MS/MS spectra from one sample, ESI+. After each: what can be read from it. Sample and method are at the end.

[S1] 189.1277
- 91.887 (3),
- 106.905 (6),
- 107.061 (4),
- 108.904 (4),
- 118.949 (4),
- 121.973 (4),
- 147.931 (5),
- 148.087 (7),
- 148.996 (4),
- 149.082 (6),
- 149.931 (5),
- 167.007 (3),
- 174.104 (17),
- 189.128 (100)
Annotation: Best ion formula, uncertain: C13H17O+. This scan alone may not settle the call. RT = 394 s

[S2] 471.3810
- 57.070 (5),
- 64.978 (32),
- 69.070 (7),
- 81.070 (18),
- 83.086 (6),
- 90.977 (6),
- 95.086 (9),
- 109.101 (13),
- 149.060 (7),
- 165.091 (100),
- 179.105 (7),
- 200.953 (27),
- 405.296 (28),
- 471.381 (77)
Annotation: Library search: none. No confident formula. Low-mass fragments fit 109.101 C8H13+, 95.086 C7H11+, 83.086 C6H11+, 81.070 C6H9+, 69.070 C5H9+, 57.070 C4H9+. RT = 394 s

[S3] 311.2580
- 57.070 (53) C4H9+,
- 67.055 (39) C5H7+,
- 69.070 (14) C5H9+,
- 81.070 (66) C6H9+,
- 95.086 (65) C7H11+,
- 109.101 (51) C8H13+,
- 121.101 (16) C9H13+,
- 123.117 (30) C9H15+,
- 127.112 (34) C8H15O+,
- 135.117 (18) C10H15+,
- 153.127 (12) C10H17O+,
- 169.122 (100) C10H17O2+,
- 279.232 (71) C18H31O2+,
- 280.236 (15)
Annotation: Likely the lipid FA 18:2;O methyl ester (C19H34O3, [M+H]+). (p = 0.76). RT = 395 s

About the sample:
Species: Homo sapiens
Instrument: Q Exactive
Study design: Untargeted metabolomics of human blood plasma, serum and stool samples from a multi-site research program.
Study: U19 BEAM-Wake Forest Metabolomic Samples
